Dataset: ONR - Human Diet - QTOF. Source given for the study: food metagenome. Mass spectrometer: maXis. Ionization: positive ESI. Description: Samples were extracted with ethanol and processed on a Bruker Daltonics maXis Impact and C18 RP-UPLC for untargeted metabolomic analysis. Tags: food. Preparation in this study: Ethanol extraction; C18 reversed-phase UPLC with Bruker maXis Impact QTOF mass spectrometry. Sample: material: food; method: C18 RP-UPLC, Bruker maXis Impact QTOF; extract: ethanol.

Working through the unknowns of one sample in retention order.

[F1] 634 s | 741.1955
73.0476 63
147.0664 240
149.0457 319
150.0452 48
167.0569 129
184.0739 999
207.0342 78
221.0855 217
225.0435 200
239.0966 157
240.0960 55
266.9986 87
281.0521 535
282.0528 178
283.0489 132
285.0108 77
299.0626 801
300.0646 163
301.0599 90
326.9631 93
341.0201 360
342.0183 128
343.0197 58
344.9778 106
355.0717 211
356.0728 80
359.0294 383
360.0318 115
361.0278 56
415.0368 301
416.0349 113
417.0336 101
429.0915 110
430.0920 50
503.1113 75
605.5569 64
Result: No formula scored well. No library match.

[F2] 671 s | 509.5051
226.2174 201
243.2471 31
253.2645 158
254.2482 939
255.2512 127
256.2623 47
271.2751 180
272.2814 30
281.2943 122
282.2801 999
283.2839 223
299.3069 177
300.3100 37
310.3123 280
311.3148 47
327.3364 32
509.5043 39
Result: [M+H]+ of C32H64N2O2; a weak lead is N-[2-(tetradecanoylamino)ethyl]hexadecanamide, CCCCCCCCCCCCCCCC(=O)NCCNC(=O)CCCCCCCCCCCCC or something close to it. Likely class: Fatty Acyls.
Annotated peaks: 226.2174 C14H28NO+; 253.2645 C16H33N2+; 254.2482 C16H32NO+; 271.2751 C16H35N2O+; 281.2943 C18H37N2+; 282.2801 C18H36NO+; 299.3069 C18H39N2O+; 509.5043 precursor
Candidates for C32H64N2O2 [M+H]+, with the chance of each: N-[2-(tetradecanoylamino)ethyl]hexadecanamide, CCCCCCCCCCCCCCCC(=O)NCCNC(=O)CCCCCCCCCCCCC (50%); other (50%)

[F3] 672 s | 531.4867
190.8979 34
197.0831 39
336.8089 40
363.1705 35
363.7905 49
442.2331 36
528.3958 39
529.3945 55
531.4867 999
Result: The ion is C32H64N2NaO2+. Another ion of the same compound would help confirm this.

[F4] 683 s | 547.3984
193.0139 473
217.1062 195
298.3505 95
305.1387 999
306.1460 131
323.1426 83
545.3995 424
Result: C33H55O6+; most likely C33H54O6 as [M+H]+. No structure assigned.
Annotated peaks: 193.0139 C9H5O5+; 217.1062 C10H17O5+; 305.1387 C17H21O5+; 306.1460 C17H22O5+•
Candidates for C33H54O6 [M+H]+, with the chance of each: Tris(2-ethylhexyl)trimellitate, CCCCC(CC)COC(=O)c1ccc(C(=O)OCC(CC)CCCC)c(C(=O)OCC(CC)CCCC)c1 (27%); trioctyl benzene-1,2,4-tricarboxylate, CCCCCCCCOC(=O)c1ccc(C(=O)OCCCCCCCC)c(C(=O)OCCCCCCCC)c1 (19%); tris(6-methylheptyl) benzene-1,2,4-tricarboxylate, CC(C)CCCCCOC(=O)c1ccc(C(=O)OCCCCCC(C)C)c(C(=O)OCCCCCC(C)C)c1 (5%); trioctan-2-yl benzene-1,2,4-tricarboxylate, CCCCCCC(C)OC(=O)c1ccc(C(=O)OC(C)CCCCCC)c(C(=O)OC(C)CCCCCC)c1 (4%); other (45%)

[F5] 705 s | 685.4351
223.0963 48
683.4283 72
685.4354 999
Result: The ion is C42H63NaO4P+. Another ion of the same compound would help confirm this.

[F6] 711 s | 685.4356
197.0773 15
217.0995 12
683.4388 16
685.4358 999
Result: The ion is C42H63NaO4P+. Another ion of the same compound would help confirm this.

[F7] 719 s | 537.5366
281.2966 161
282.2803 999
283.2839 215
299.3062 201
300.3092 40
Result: [M+H]+ of C34H68N2O2; a weak lead is N-[2-(hexadecanoylamino)ethyl]hexadecanamide, CCCCCCCCCCCCCCCC(=O)NCCNC(=O)CCCCCCCCCCCCCCC or something close to it. Likely class: Fatty Acyls.
Annotated peaks: 282.2803 C18H36NO+; 299.3062 C18H39N2O+
Candidates for C34H68N2O2 [M+H]+, with the chance of each: N-[2-(hexadecanoylamino)ethyl]hexadecanamide, CCCCCCCCCCCCCCCC(=O)NCCNC(=O)CCCCCCCCCCCCCCC (68%); other (32%)

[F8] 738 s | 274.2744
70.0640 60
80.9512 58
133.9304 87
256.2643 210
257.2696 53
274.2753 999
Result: C16H36NO2+; most likely C16H35NO2 as [M+H]+. No structure assigned.

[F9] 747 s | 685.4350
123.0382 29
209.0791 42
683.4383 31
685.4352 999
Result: Likely siloxane background ion. A better scan would help confirm this.

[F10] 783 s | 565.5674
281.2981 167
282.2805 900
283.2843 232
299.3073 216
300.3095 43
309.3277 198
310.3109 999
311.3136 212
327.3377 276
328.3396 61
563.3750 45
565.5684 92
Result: [M+H]+ of C36H72N2O2; a weak lead is N-[2-(hexadecanoylamino)ethyl]octadecanamide, CCCCCCCCCCCCCCCCCC(=O)NCCNC(=O)CCCCCCCCCCCCCCC or something close to it. Likely class: Fatty Acyls.
Annotated peaks: 282.2805 C18H36NO+; 309.3277 C20H41N2+; 310.3109 C20H40NO+; 327.3377 C20H43N2O+; 565.5684 precursor
Candidates for C36H72N2O2 [M+H]+, with the chance of each: N-[2-(hexadecanoylamino)ethyl]octadecanamide, CCCCCCCCCCCCCCCCCC(=O)NCCNC(=O)CCCCCCCCCCCCCCC (43%); other (57%)

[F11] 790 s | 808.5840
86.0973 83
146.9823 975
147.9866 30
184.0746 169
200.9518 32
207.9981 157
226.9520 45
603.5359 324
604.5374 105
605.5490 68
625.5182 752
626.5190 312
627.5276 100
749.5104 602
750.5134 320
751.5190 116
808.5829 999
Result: The ion is C44H84NNaO8P+.
Annotated peaks: 86.0973 C5H12N+; 146.9823 C2H5NaO4P+; 207.9981 C3H8NNaO6P+; 603.5359 C39H71O4+; 749.5104 C41H75NaO8P+ loss of C3H9N

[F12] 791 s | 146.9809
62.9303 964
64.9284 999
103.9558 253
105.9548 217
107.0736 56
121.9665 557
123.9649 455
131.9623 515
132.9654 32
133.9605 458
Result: Likely inorganic or metal-containing ion.

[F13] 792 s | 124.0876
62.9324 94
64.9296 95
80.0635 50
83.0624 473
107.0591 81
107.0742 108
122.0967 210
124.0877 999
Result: Tentative composition C6H10N3+. A better scan would help confirm this.

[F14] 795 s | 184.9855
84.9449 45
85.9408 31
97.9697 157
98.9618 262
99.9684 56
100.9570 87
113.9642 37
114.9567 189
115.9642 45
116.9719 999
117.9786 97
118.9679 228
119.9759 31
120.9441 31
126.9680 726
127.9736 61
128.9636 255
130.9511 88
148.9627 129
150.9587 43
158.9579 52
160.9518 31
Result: Likely inorganic or metal-containing ion.

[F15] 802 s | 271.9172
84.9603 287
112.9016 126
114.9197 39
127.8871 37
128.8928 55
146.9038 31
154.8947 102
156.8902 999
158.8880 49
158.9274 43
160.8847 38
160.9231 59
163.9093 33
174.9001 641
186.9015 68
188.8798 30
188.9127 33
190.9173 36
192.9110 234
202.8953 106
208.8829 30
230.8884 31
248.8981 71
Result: Likely inorganic or metal-containing ion.

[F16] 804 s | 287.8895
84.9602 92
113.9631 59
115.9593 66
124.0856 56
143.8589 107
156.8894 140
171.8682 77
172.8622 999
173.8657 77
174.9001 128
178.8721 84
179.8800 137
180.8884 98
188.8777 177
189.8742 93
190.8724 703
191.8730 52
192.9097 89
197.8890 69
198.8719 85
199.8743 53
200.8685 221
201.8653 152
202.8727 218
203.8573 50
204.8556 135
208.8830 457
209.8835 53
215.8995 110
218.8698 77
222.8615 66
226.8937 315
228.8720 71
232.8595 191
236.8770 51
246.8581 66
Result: Likely inorganic or metal-containing ion.

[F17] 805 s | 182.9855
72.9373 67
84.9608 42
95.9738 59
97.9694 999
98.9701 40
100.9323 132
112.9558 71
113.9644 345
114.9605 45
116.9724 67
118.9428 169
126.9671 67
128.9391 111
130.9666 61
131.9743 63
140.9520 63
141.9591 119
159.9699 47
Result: Likely inorganic or metal-containing ion.
